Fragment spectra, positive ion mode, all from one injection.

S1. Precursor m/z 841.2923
135.0804 14 C9H11O+
163.0755 12 C10H11O2+
173.1325 4 C13H17+
187.1117 9 C13H15O+
201.1272 12 C14H17O+
205.1222 6 C13H17O2+
219.1381 11 C14H19O2+
229.1221 27 C15H17O2+
247.1326 20 C15H19O3+
271.0597 14 C15H11O5+
307.0602 10 C18H11O5+
313.0713 5 C17H13O6+
325.0699 14 C18H13O6+
337.0704 44 C19H13O6+
349.0688 9
355.0812 62 C19H15O7+
361.0714 5 C21H13O6+
379.0811 48 C21H15O7+
391.0806 22 C22H15O7+
403.0805 36 C23H15O7+
409.0917 7 C22H17O8+
421.0915 100 C23H17O8+
439.1021 61 C23H19O9+
445.0914 12 C25H17O8+
457.1131 53 C23H21O10+
463.1019 5 C25H19O9+
475.1239 44 C23H23O11+
481.1123 22 C25H21O10+
487.1010 7 C27H19O9+
499.1213 10 C25H23O11+
505.1125 14 C27H21O10+
523.1232 61 C27H23O11+
541.1337 22 C27H25O12+
559.1439 14 C27H27O13+
685.2330 9 C31H41O17+
703.2399 12 C38H39O13+
What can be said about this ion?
C42H49O18+; most likely C42H48O18 as [M+H]+. No structure assigned. RT = 5.4 min

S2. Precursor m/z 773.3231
99.0444 6 C5H7O2+
107.0494 6 C7H7O+
109.1015 3
133.1013 3
137.0961 21 C9H13O+
145.1013 3
147.0803 8 C10H11O+
161.0960 64 C11H13O+
165.0910 100 C10H13O2+
179.1065 9 C11H15O2+
189.0910 19 C12H13O2+
191.1184 3
197.1173 5 C11H17O3+
207.1015 96 C12H15O3+
225.1121 24 C12H17O4+
369.1543 7 C18H25O8+
387.1643 7 C18H27O9+
Annotation?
Tentative composition C36H53O18+. RT = 5.4 min

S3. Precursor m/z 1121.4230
109.0650 9 C7H9O+
145.1012 7 C11H13+
157.1012 7 C12H13+
161.0960 12 C11H13O+
165.0908 7 C10H13O2+
175.1117 9 C12H15O+
187.1117 9 C13H15O+
201.1271 10 C14H17O+
203.1065 23 C13H15O2+
215.1069 8 C14H15O2+
217.1221 14 C14H17O2+
219.1376 8 C14H19O2+
229.1218 12 C15H17O2+
245.1165 12 C15H17O3+
247.1326 44 C15H19O3+
337.0702 35 C19H13O6+
355.0807 74 C19H15O7+
379.0808 36 C21H15O7+
403.0807 25 C23H15O7+
421.0914 100 C23H17O8+
439.1021 36 C23H19O9+
445.0912 9 C25H17O8+
457.1131 17 C23H21O10+
487.1015 9 C27H19O9+
505.1134 10 C27H21O10+
523.1231 16
683.2106 9 C20H43O25+
685.2270 7
701.2229 27
703.2374 16
719.2326 46
721.2465 8
727.2377 11 C22H47O26+
751.2391 8 C24H47O26+
769.2487 28 C24H49O27+
787.2580 10 C24H51O28+
What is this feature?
C50H73O28+; most likely C25H36O14 as [2M+H]+. No structure assigned. Another ion of the same compound would help confirm this. RT = 5.4 min

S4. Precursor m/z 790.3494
107.0495 4 C7H7O+
137.0961 12 C9H13O+
147.0801 7 C10H11O+
161.0959 45 C11H13O+
163.1116 4 C11H15O+
165.0910 75 C10H13O2+
179.1064 7 C11H15O2+
189.0907 15 C12H13O2+
197.1167 6 C11H17O3+
207.1015 100 C12H15O3+
225.1120 38 C12H17O4+
271.0611 3
333.1350 4
351.1450 4 C18H23O7+
369.1548 7 C18H25O8+
387.1669 12 C18H27O9+
431.2054 7 C24H31O7+
449.2157 3
Best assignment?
Tentative composition C36H56NO18+. RT = 5.4 min

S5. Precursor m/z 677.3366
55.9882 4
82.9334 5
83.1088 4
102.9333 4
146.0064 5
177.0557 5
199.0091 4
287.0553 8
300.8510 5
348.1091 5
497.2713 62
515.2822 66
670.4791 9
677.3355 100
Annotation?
Mass differences fit C6H10O5 to 515.2822, C6H12O6 to 497.2713. RT = 5.5 min

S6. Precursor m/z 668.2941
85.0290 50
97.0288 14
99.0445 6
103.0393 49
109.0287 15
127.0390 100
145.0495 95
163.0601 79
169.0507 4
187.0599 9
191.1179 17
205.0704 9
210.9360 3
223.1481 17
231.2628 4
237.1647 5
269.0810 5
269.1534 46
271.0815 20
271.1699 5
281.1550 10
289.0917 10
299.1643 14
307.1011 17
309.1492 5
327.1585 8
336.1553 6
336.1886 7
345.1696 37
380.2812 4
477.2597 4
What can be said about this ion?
Fragments with one fitting formula: 109.0287 C6H5O2+, 103.0393 C4H7O3+, 99.0445 C5H7O2+, 97.0288 C5H5O2+, 85.0290 C4H5O2+. Tentative formulas, best first: C32H46NO14+ (96% of fragment height). RT = 5.5 min

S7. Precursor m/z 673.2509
51.9758 5
80.9029 5
96.9107 5
127.9816 5
139.9118 6
165.0909 7 C10H13O2+
185.0419 8
191.1182 13 C11H15N2O+
231.1491 58 C14H19N2O+
285.0756 6 C16H13O5+
287.0549 29 C15H11O6+
299.0906 6
329.0839 100
367.1509 11 C17H23N2O7+
462.0772 6
512.3149 6
609.2214 5
673.2471 86 C35H37N4O10+ precursor
Identity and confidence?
Tentative composition C35H37N4O10+. This scan alone may not settle the call. RT = 5.5 min

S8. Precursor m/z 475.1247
133.8396 3
176.0710 5
191.1179 58
231.1122 7
267.0653 5 C16H11O4+
269.0808 19 C16H13O4+
271.0598 100 C15H11O5+
323.1390 6
328.0807 8
356.3420 3
457.2287 5
Identity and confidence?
Tentative composition C23H23O11+. This scan alone may not settle the call. RT = 5.5 min

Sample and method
Organism or sample type: Thermopsis montana
Acquired on: Orbitrap Fusion
Sample: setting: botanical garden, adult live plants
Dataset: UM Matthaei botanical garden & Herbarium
